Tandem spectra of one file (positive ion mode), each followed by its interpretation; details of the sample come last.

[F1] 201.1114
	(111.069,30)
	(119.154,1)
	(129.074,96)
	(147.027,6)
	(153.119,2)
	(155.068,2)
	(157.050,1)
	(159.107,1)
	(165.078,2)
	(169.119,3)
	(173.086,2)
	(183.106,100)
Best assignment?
Tentative composition C10H17O4+. A better scan would help confirm this. Some main peaks are unassigned, so the spectrum may be mixed. Retention 6.2 min.

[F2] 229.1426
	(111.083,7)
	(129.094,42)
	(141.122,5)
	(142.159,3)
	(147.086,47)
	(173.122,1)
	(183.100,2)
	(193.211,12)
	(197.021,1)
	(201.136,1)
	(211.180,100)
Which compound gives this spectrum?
Tentative composition C12H21O4+. A better scan would help confirm this. Some main peaks are unassigned, so the spectrum may be mixed. Retention 6.3 min.

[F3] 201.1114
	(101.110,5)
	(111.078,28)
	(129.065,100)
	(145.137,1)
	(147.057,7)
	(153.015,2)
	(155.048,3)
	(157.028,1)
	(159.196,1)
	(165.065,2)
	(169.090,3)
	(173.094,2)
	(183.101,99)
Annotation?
Tentative composition C10H17O4+. A better scan would help confirm this. Some main peaks are unassigned, so the spectrum may be mixed. Retention 6.3 min.

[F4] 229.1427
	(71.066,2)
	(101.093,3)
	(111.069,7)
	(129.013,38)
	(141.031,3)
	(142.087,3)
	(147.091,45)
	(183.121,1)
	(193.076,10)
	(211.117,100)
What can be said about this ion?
Tentative composition C12H21O4+. A better scan would help confirm this. Some main peaks are unassigned, so the spectrum may be mixed. Retention 6.3 min.

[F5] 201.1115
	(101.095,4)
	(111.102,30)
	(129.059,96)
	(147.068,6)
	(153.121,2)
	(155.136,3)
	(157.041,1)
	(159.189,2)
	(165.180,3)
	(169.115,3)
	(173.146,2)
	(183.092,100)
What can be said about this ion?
Tentative composition C10H17O4+. A better scan would help confirm this. Some main peaks are unassigned, so the spectrum may be mixed. Retention 6.3 min.

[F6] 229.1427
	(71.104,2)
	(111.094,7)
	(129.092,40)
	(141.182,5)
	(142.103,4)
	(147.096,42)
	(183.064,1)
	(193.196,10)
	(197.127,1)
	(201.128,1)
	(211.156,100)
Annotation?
Tentative composition C12H21O4+. A better scan would help confirm this. Some main peaks are unassigned, so the spectrum may be mixed. Retention 6.3 min.

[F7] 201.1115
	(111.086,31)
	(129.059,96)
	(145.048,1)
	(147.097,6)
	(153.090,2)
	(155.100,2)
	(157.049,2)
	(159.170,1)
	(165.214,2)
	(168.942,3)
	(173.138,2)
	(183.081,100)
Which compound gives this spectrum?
Tentative composition C10H17O4+. A better scan would help confirm this. Some main peaks are unassigned, so the spectrum may be mixed. Retention 6.3 min.

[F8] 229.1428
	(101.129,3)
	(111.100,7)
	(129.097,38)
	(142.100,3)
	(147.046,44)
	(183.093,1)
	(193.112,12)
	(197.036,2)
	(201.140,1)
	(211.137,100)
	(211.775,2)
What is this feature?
Tentative composition C12H21O4+. A better scan would help confirm this. Some main peaks are unassigned, so the spectrum may be mixed. Retention 6.3 min.

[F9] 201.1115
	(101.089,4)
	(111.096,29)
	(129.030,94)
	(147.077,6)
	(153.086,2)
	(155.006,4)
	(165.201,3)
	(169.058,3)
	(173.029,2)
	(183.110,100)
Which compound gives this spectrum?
Tentative composition C10H17O4+. A better scan would help confirm this. Some main peaks are unassigned, so the spectrum may be mixed. Retention 6.3 min.

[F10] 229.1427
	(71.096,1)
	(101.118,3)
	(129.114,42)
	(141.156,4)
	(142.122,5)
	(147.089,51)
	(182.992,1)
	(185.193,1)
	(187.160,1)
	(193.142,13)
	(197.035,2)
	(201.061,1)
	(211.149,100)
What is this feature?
Tentative composition C12H21O4+. A better scan would help confirm this. Some main peaks are unassigned, so the spectrum may be mixed. Retention 6.3 min.

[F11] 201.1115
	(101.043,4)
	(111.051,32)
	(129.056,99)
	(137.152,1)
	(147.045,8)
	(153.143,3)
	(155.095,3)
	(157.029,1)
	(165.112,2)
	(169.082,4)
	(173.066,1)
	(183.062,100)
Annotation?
Tentative composition C10H17O4+. A better scan would help confirm this. Some main peaks are unassigned, so the spectrum may be mixed. Retention 6.3 min.

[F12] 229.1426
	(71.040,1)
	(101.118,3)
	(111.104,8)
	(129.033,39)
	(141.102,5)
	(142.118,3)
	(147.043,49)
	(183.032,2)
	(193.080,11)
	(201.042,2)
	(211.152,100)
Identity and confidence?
Tentative composition C12H21O4+. A better scan would help confirm this. Some main peaks are unassigned, so the spectrum may be mixed. Retention 6.4 min.

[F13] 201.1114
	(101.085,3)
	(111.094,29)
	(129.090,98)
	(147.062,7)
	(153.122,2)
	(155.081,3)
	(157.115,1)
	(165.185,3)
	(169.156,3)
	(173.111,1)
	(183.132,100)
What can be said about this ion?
Tentative composition C10H17O4+. A better scan would help confirm this. Some main peaks are unassigned, so the spectrum may be mixed. Retention 6.4 min.

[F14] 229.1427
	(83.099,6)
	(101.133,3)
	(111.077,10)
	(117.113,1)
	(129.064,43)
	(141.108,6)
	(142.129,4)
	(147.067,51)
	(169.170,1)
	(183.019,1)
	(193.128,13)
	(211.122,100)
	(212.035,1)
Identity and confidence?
Tentative composition C12H21O4+. A better scan would help confirm this. Some main peaks are unassigned, so the spectrum may be mixed. Retention 6.4 min.

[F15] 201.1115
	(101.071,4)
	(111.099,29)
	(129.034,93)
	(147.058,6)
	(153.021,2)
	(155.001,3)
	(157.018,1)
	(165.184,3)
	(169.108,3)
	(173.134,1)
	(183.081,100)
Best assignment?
Tentative composition C10H17O4+. A better scan would help confirm this. Some main peaks are unassigned, so the spectrum may be mixed. Retention 6.4 min.

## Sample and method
Source: Homo sapiens
Mass spectrometer: LTQ Orbitrap Velos (Thermo Scientific)
Preparation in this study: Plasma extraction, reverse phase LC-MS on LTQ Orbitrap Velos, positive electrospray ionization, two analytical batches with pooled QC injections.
Material: maternal plasma
Data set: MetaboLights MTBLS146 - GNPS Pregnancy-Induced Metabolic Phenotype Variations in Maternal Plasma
